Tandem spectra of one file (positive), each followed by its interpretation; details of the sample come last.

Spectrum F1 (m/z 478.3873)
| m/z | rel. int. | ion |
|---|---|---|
| 88.113 | 999 | C5H14N+ |
| 413.264 | 536 |  |
| 391.283 | 263 | C24H39O4+ |
| 478.386 | 222 | C29H52NO4+ precursor |
| 436.341 | 150 | C26H46NO4+ |
| 149.022 | 134 | C8H5O3+ |
| 449.332 | 66 |  |
| 279.159 | 55 | C16H23O4+ |
| 209.082 | 38 |  |
| 167.035 | 32 |  |
Best ion formula, uncertain: C29H52NO4+. The call may need more than this one scan. Estimated probability 0.63. It comes off at 3.5 min.

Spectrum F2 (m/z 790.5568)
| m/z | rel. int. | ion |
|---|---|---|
| 790.554 | 999 | C42H81NO10P+ precursor |
| 184.072 | 296 | C5H15NO4P+ |
| 423.341 | 187 |  |
| 391.281 | 142 |  |
| 772.544 | 103 | C42H79NO9P+ |
| 492.398 | 90 |  |
| 492.337 | 68 |  |
| 149.023 | 36 | C8H5O3+ |
| 279.157 | 30 | C16H23O4+ |
| 209.080 | 29 | C11H13O4+ |
| 363.170 | 26 | C20H28O4P+ |
| 475.289 | 23 |  |
| 690.458 | 22 |  |
| 419.232 | 21 | C24H36O4P+ |
| 307.107 | 17 | C16H20O4P+ |
| 535.356 | 14 |  |
| 492.434 | 13 |  |
| 251.046 | 13 | C12H12O4P+ |
Best ion formula, uncertain: C42H81NO10P+. Class: Glycerophospholipids. Estimated probability 0.82. It comes off at 3.7 min.

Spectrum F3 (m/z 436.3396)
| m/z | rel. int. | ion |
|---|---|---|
| 431.382 | 999 |  |
| 149.023 | 728 | C8H5O3+ |
| 436.339 | 459 | C26H46NO4+ precursor |
| 391.281 | 406 | C24H39O4+ |
| 356.290 | 216 |  |
| 228.194 | 181 | C13H26NO2+ |
| 167.032 | 118 |  |
| 279.157 | 67 | C16H23O4+ |
| 244.192 | 55 | C13H26NO3+ |
| 181.157 | 54 | C12H21O+ |
| 173.134 | 53 |  |
| 163.147 | 50 | C12H19+ |
| 198.184 | 46 |  |
| 245.173 | 43 | C13H25O4+ |
| 211.165 | 42 |  |
| 193.158 | 42 | C13H21O+ |
| 209.151 | 37 |  |
| 226.178 | 35 |  |
Best ion formula, uncertain: C26H46NO4+. Estimated probability 0.66. It comes off at 3.4 min.

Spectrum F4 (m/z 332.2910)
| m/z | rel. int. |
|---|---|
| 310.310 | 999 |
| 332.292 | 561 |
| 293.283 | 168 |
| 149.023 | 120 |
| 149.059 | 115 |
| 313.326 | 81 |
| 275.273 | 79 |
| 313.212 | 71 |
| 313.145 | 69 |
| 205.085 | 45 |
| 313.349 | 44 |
Best ion formula, uncertain: C20H39NNaO+. Some main peaks are unassigned, so the spectrum may be mixed. It comes off at 3.7 min.

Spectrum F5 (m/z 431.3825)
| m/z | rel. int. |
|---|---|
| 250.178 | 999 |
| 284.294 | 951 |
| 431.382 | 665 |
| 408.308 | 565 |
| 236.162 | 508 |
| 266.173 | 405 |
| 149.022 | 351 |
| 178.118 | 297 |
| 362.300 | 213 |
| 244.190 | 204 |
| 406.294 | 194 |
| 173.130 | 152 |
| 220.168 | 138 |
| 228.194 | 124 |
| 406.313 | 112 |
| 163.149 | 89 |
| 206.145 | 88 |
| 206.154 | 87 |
By mass alone: 163.149 C12H19+. No formula scored well. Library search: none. It comes off at 3.1 min.

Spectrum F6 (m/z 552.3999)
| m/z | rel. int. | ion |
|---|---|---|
| 284.294 | 999 | C18H38NO+ |
| 552.399 | 714 | C28H59NO7P+ precursor |
| 184.073 | 219 | C5H15NO4P+ |
| 279.092 | 134 |  |
| 219.057 | 79 |  |
| 534.386 | 56 |  |
| 237.061 | 36 |  |
Best ion formula, uncertain: C28H59NO7P+. Estimated probability 0.57. It comes off at 3.5 min.

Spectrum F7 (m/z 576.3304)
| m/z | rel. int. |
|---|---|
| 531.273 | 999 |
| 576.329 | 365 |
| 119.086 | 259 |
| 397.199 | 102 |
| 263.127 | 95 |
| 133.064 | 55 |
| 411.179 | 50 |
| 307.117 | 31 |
Neutral losses: C2H7N to 531.273. By mass alone: 119.086 C9H11+. Tentative formulas, best first: C35H46NO6+, score 0.19. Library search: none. It comes off at 3.0 min.

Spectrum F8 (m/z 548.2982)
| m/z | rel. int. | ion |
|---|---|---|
| 119.086 | 999 | C9H11+ |
| 531.272 | 801 | C33H39O6+ |
| 133.065 | 200 | C9H9O+ |
| 539.386 | 117 |  |
| 263.126 | 115 | C15H19O4+ |
| 379.279 | 97 |  |
| 397.201 | 97 | C24H29O5+ |
| 539.257 | 48 |  |
| 411.183 | 43 |  |
| 135.080 | 37 |  |
| 307.119 | 33 |  |
| 117.070 | 31 |  |
Likely formula C33H38O6 ([M+NH4]+, ion C33H42NO6+). Estimated probability 0.88. It comes off at 3.0 min.

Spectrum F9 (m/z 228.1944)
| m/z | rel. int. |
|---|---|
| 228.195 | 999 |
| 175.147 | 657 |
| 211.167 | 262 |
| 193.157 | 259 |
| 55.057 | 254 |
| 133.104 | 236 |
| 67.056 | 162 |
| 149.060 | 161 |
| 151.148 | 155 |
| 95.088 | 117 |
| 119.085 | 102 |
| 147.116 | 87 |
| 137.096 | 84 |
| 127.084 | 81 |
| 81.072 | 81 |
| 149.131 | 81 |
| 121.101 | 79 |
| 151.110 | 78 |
The ion is C13H26NO2+. It comes off at 3.4 min.

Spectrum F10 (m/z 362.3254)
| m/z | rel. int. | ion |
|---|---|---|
| 327.288 | 999 | C20H39O3+ |
| 345.299 | 491 | C20H41O4+ |
| 253.252 | 236 | C17H33O+ |
| 329.242 | 207 |  |
| 57.072 | 56 |  |
| 362.325 | 54 | C20H44NO4+ precursor |
| 271.263 | 50 | C17H35O2+ |
| 71.087 | 35 |  |
Probably MG 17:0, C20H40O4, as [M+NH4]+. Estimated probability 0.82. It comes off at 3.2 min.

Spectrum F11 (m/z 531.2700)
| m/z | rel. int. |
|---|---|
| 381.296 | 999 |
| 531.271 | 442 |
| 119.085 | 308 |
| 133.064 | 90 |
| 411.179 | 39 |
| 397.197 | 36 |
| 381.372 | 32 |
By mass alone: 119.085 C9H11+. Tentative formulas, best first: C25H43N2O8S+, score 0.08. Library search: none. It comes off at 3.6 min.

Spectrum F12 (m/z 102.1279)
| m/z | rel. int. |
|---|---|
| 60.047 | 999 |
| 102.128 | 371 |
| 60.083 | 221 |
Best ion formula, uncertain: C6H16N+. Some main peaks are unassigned, so the spectrum may be mixed. It comes off at 3.7 min.

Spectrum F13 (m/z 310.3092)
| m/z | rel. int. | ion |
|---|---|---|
| 310.310 | 999 | C20H40NO+ precursor |
| 293.284 | 172 | C20H37O+ |
| 275.272 | 102 | C20H35+ |
| 135.117 | 82 | C10H15+ |
| 55.057 | 38 |  |
| 57.071 | 37 |  |
| 163.147 | 37 | C12H19+ |
| 149.133 | 34 | C11H17+ |
| 69.074 | 34 |  |
| 121.100 | 33 |  |
| 83.087 | 25 |  |
| 128.105 | 25 |  |
| 170.153 | 22 | C10H20NO+ |
| 240.230 | 18 |  |
| 125.097 | 18 |  |
| 153.125 | 18 |  |
| 254.245 | 17 |  |
| 184.170 | 16 | C11H22NO+ |
Likely formula C20H39NO ([M+H]+, ion C20H40NO+). Estimated probability 0.91. It comes off at 3.7 min.

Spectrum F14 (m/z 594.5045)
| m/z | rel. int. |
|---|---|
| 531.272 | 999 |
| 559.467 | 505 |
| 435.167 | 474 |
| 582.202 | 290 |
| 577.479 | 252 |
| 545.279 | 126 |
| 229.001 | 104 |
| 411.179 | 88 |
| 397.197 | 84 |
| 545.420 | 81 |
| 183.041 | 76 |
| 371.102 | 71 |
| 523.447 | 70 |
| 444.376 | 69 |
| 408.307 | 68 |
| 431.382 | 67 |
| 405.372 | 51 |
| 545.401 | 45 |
Best ion formula, uncertain: C36H68NO5+. A better scan would help confirm this. Some main peaks are unassigned, so the spectrum may be mixed. It comes off at 3.1 min.

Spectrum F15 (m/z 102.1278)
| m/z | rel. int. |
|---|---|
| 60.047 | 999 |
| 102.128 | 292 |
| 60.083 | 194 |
Best ion formula, uncertain: C6H16N+. Some main peaks are unassigned, so the spectrum may be mixed. It comes off at 3.0 min.

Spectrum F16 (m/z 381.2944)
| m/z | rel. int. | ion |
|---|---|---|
| 327.288 | 999 | C20H39O3+ |
| 345.299 | 514 | C20H41O4+ |
| 253.252 | 186 | C17H33O+ |
| 329.241 | 133 |  |
| 381.296 | 82 | C21H42NaO4+ precursor |
| 362.325 | 63 |  |
| 271.262 | 58 | C17H35O2+ |
Tentatively the lipid MG 18:0 (C21H42O4, [M+Na]+). Estimated probability 0.54. It comes off at 3.2 min.

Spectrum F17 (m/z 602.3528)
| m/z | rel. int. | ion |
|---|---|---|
| 602.353 | 999 | C34H49N3NaO5+ precursor |
| 413.260 | 557 | C28H33N2O+ |
| 367.279 | 221 |  |
| 219.175 | 143 | C15H23O+ |
| 449.352 | 142 |  |
| 449.187 | 101 |  |
| 413.301 | 51 |  |
| 243.021 | 44 |  |
| 384.191 | 33 |  |
| 301.136 | 29 |  |
| 166.018 | 29 |  |
[M+Na]+ of C34H49N3O5, probably Cn1c(=O)n(Cc2cc(C(C)(C)C)c(O)c(C(C)(C)C)c2)c(=O)n(Cc2cc(C(C)(C)C)c(O)c(C(C)(C)C)c2)c1=O. A better scan would help confirm this. Estimated probability 0.72. It comes off at 3.2 min.
Ranked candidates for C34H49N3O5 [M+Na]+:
  Cn1c(=O)n(Cc2cc(C(C)(C)C)c(O)c(C(C)(C)C)c2)c(=O)n(Cc2cc(C(C)(C)C)c(O)c(C(C)(C)C)c2)c1=O: 0.72
  other: 0.28

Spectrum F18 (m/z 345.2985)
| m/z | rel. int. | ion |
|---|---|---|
| 327.288 | 999 | C20H39O3+ |
| 253.252 | 318 | C17H33O+ |
| 345.298 | 314 | C20H41O4+ precursor |
| 57.072 | 169 |  |
| 328.080 | 164 |  |
| 271.262 | 143 | C17H35O2+ |
| 235.243 | 90 | C17H31+ |
| 137.132 | 54 | C10H17+ |
| 262.977 | 53 |  |
| 199.027 | 53 |  |
| 71.086 | 48 | C5H11+ |
| 252.060 | 37 |  |
Tentatively the lipid MG 17:0 (C20H40O4, [M+H]+). Estimated probability 0.62. It comes off at 3.3 min.

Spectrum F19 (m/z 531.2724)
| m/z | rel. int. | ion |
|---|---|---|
| 119.086 | 999 | C9H11+ |
| 531.272 | 946 | C33H39O6+ precursor |
| 133.064 | 178 | C9H9O+ |
| 431.383 | 100 |  |
| 444.381 | 93 |  |
| 397.200 | 86 | C24H29O5+ |
| 250.178 | 85 |  |
| 263.127 | 80 | C15H19O4+ |
| 284.292 | 72 |  |
| 408.309 | 69 |  |
| 411.179 | 52 | C24H27O6+ |
| 307.117 | 48 | C16H19O6+ |
| 266.170 | 39 |  |
| 236.162 | 38 |  |
Best ion formula, uncertain: C33H39O6+. Another ion of the same compound would help confirm this. Estimated probability 0.84. It comes off at 3.1 min.

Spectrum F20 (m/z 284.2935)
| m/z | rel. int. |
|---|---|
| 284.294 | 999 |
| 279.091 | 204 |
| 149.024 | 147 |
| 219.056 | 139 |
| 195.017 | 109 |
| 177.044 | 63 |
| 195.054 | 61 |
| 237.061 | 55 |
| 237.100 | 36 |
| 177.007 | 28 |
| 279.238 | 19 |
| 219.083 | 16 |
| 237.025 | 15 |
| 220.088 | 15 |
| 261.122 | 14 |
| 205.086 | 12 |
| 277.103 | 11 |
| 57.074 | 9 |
The ion is C18H38NO+. It comes off at 3.5 min.

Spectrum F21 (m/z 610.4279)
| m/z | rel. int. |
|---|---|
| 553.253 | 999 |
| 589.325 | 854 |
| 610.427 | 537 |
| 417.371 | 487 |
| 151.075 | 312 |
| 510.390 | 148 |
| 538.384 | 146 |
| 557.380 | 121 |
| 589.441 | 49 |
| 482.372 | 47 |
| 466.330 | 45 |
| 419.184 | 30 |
Likely formula C34H56O8 ([M+NH4]+, ion C34H60NO8+). Some main peaks are unassigned, so the spectrum may be mixed. It comes off at 2.9 min.

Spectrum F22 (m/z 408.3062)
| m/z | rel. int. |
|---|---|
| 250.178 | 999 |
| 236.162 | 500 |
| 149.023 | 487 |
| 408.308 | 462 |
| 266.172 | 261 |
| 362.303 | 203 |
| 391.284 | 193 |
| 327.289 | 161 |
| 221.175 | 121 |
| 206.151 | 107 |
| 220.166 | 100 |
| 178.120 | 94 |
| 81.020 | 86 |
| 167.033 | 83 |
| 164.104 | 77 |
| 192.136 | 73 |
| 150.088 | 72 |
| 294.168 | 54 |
Neutral losses: CH2O2 to 362.303. Tentative formulas, best first: C22H43NNaO4+, score 0.15. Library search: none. It comes off at 3.3 min.

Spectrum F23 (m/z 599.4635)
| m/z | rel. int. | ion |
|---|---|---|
| 219.173 | 999 | C15H23O+ |
| 597.397 | 382 |  |
| 599.461 | 340 | C36H64NaO5+ precursor |
| 220.177 | 59 |  |
| 351.307 | 37 |  |
| 580.369 | 36 |  |
Best ion formula, uncertain: C36H64NaO5+. It comes off at 3.2 min.

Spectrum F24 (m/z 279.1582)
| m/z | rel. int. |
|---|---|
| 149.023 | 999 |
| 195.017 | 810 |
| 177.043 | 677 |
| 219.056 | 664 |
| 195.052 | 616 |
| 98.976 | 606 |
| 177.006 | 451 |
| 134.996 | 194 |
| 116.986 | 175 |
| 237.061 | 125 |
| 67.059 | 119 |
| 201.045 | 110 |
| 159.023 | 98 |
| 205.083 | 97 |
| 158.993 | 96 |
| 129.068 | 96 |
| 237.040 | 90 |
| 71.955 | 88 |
Likely formula C16H22O4 ([M+H]+, ion C16H23O4+). Some main peaks are unassigned, so the spectrum may be mixed. It comes off at 3.5 min.

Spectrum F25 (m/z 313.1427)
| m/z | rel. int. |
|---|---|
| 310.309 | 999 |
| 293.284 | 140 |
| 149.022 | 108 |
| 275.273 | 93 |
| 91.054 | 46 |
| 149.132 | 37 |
The ion is C19H21O4+. Some main peaks are unassigned, so the spectrum may be mixed. It comes off at 3.7 min.

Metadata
This injection: run type: pooled QC
Study: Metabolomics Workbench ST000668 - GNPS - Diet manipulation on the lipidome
Tags: Metabolomics Workbench, ST000668, MS analysis
